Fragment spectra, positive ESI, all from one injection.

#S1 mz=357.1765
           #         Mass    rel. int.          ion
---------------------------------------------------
           1      84.0467           24
           2      84.0850           12
           3      86.0975           12    C5H12N+
           4      88.0397           15   C3H6NO2+
           5     130.0506           42   C5H8NO3+
           6     141.1044           20
           7     147.0750           51
           8     171.1552           12
           9     175.1136           13
          10     183.1117           27 C9H15N2O2+
          11     199.1549           13  C9H19N4O+
          12     227.1031           22 C10H15N2O4+
          13     244.1307          100
          14     245.1327           15
Interpretation: Tentative composition C15H25N4O6+. (p = 0.55). It comes off at 100 s.

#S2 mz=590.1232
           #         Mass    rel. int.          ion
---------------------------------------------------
           1      97.0275           14    C5H5O2+
           2     110.0333            4
           3     135.0299           14
           4     152.0572          100
           5     153.0587            7
Interpretation: [M+H]+ of C19H24N7O13P; a weak lead is Nc1nc2c(ncn2C2OC(COP(=O)(O)OCC3OC(n4ccc(=O)[nH]c4=O)C(O)C3O)C(O)C2O)c(=O)[nH]1 or something close to it. (p = 0.51). It comes off at 107 s.
Candidates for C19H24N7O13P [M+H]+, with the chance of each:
Nc1nc2c(ncn2C2OC(CO)C(OP(=O)(O)OCC3OC(n4ccc(=O)[nH]c4=O)C(O)C3O)C2O)c(=O)[nH]1: 10%
N=c1nc(O)c2ncn(C3OC(COP(=O)(O)OC4C(O)C(CO)OC4n4ccc(O)nc4=O)C(O)C3O)c2[nH]1: 6%
Nc1nc2c(ncn2C2OC(COP(=O)(O)OC3C(CO)OC(n4ccc(=O)[nH]c4=O)C3O)C(O)C2O)c(=O)[nH]1: 5%
Nc1nc2c(ncn2C2OC(COP(=O)(O)OCC3OC(n4ccc(=O)[nH]c4=O)C(O)C3O)C(O)C2O)c(=O)[nH]1: 4%
other: 75%

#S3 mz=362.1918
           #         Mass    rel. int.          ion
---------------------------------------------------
           1      84.0425           39
           2      86.0958           45    C5H12N+
           3      87.1055           19
           4     102.0541           74   C4H8NO2+
           5     120.0642           66  C4H10NO3+
           6     129.1030           22
           7     130.0508           40   C5H8NO3+
           8     163.0395           19    C9H7O3+
           9     168.0651           19  C8H10NO3+
          10     170.1149           25
          11     187.0833           21
          12     213.0863           45 C9H13N2O4+
          13     215.1419           66 C13H17N3+•
          14     231.0972          100 C9H15N2O5+
Interpretation: [M+H]+ of C15H27N3O7; a weak lead is Leu-Glu-Thr, CC(C)CC(N)C(=O)NC(CCC(=O)O)C(=O)NC(C(=O)O)C(C)O or something close to it. Class: Polypeptides. (p = 0.50). It comes off at 111 s.
Candidates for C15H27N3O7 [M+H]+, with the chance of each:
Ile-Glu-Thr, CCC(C)C(N)C(=O)NC(CCC(=O)O)C(=O)NC(C(=O)O)C(C)O: 9%
Leu-Glu-Thr, CC(C)CC(N)C(=O)NC(CCC(=O)O)C(=O)NC(C(=O)O)C(C)O: 6%
other: 85%

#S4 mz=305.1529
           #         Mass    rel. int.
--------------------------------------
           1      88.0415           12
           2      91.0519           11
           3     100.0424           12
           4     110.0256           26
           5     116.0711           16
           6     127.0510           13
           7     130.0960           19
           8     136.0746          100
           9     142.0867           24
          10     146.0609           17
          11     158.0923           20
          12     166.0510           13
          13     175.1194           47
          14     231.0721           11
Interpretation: Low-mass fragments fit 116.0711 C5H10NO2+. It comes off at 119 s.

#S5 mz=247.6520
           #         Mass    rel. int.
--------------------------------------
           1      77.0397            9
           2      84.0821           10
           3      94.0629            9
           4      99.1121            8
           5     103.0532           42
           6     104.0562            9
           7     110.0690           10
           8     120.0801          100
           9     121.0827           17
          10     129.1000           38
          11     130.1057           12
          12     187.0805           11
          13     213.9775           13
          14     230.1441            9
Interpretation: Unassigned. It comes off at 142 s.

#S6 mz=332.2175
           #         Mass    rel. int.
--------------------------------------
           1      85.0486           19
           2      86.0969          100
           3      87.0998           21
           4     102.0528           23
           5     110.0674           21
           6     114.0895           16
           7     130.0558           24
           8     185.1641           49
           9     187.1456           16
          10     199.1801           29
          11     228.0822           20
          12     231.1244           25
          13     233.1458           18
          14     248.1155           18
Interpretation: Tentative composition C15H30N3O5+. It comes off at 148 s.

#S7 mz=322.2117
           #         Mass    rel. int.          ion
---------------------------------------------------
           1     110.0717           43    C5H8N3+
           2     111.0109           16
           3     116.0732           13
           4     117.0341           12     C8H5O+
           5     129.1017           13
           6     145.0284           84    C9H5O2+
           7     149.0588           24    C9H9O2+
           8     149.1035           11
           9     162.0576           15
          10     177.0542          100   C10H9O3+
          11     178.0544           13
          12     234.1112           46 C13H16NO3+ loss of C4H12N2
          13     258.1496           11 C16H20NO2+ loss of CH8N2O
          14     272.1121           15
Interpretation: Likely formula C17H27N3O3 ([M+H]+, ion C17H28N3O3+). This scan alone may not settle the call. (p = 0.91). It comes off at 149 s.
Candidates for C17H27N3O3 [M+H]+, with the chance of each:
COc1cc(C=CC(=O)NCCCCNCCCN)ccc1O: 32%
COc1cc(C=CC(=O)NCCCNCCCCN)ccc1O (in silico): 11%
other: 57%

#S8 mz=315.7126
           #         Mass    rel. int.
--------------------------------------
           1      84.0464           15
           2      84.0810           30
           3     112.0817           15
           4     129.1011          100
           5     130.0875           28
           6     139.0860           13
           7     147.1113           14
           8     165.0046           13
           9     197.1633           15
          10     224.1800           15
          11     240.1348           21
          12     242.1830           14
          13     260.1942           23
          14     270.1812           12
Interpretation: Low-mass fragments fit 84.0810 C5H10N+. It comes off at 149 s.

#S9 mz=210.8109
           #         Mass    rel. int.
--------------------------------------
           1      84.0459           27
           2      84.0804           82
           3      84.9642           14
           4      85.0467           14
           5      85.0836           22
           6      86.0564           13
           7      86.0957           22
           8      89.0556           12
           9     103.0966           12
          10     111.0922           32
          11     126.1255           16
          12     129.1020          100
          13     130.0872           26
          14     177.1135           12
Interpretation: Not annotated. It comes off at 151 s.

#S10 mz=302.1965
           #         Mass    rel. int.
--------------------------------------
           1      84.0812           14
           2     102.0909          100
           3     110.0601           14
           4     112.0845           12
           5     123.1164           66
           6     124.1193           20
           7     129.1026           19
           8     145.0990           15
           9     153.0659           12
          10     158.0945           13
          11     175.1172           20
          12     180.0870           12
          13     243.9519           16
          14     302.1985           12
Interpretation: Tentative composition C15H28NO5+. It comes off at 152 s.

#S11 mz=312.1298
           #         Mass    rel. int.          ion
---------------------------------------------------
           1      91.0540            5      C7H7+
           2     110.0351            6   C4H4N3O+
           3     119.0492            6     C8H7O+
           4     136.0744           14
           5     180.0884          100  C7H10N5O+
           6     181.0885           10
Interpretation: Likely formula C12H17N5O5 ([M+H]+, ion C12H18N5O5+). (p = 0.80). It comes off at 155 s.
Candidates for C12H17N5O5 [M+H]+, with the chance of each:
N2,N2-Dimethylguanosine, CN(C)c1nc2c(ncn2C2OC(CO)C(O)C2O)c(=O)[nH]1: 26%
CCNc1nc2c(=O)[nH]cnc2n1C1OC(CO)C(O)C1O: 4%
other: 70%

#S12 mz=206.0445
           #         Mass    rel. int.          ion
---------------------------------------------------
           1      84.0831            5
           2      91.0549            5      C7H7+
           3      99.0072            5    C4H3O3+
           4     104.0520            9
           5     105.0306           14
           6     132.0433           49 C8H6NO+ loss of C2H2O3
           7     143.0723            5
           8     144.0825            6
           9     150.0580            7
          10     155.0007            5
          11     160.0395           48 C9H6NO2+ loss of CH2O2
          12     161.0413           10
          13     178.0497          100 C9H8NO3+ loss of CO
          14     179.0565           19
Interpretation: Tentative composition C10H8NO4+. This spectrum alone may not be enough to confirm it. (p = 0.53). It comes off at 156 s.
Candidates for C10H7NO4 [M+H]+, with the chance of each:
xanthurenic acid, O=C(O)c1cc(O)c2cccc(O)c2n1: 34%
other: 66%

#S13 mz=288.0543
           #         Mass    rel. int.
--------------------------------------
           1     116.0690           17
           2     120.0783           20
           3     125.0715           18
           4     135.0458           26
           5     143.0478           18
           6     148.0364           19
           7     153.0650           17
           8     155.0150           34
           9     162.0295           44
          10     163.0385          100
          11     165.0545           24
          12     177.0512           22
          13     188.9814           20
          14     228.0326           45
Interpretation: Tentative composition C11H14NO6S+. It comes off at 164 s.

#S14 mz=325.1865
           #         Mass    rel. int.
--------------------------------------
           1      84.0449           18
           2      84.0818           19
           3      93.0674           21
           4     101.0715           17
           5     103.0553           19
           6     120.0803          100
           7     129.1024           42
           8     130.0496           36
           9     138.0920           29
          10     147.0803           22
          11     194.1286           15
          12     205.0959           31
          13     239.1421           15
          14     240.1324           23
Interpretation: Formula candidates: C15H25N4O4+ (87% of fragment height). Low-mass fragments fit 138.0920 C8H12NO+, 130.0496 C5H8NO3+, 103.0553 C8H7+, 101.0715 C4H9N2O+, 84.0818 C5H10N+, 84.0449 C4H6NO+. It comes off at 168 s.

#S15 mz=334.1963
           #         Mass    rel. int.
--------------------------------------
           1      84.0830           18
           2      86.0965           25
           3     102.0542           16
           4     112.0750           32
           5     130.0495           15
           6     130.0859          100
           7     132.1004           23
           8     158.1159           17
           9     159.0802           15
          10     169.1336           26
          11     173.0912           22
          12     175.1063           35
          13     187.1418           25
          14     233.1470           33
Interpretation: Low-mass fragments fit 130.0495 C5H8NO3+, 102.0542 C4H8NO2+, 86.0965 C5H12N+. It comes off at 169 s.

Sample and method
Species: Solanum tuberosum
Acquired on: maXis Impact
Preparation in this study: Potato samples processed by six cooking methods, extracted, 5 ul injected on C18 reversed-phase UHPLC, Bruker maXis Impact, positive-mode LC-MS/MS.
Study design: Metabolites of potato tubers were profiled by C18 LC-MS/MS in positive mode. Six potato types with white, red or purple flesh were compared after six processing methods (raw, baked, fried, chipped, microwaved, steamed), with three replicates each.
Treatment: Baked
Method: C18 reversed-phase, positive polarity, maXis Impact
Flesh color: White
Material: potato tuber
Strain: Atlantic
Project: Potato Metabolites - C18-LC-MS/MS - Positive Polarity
Keywords: Potato metabolites
MassIVE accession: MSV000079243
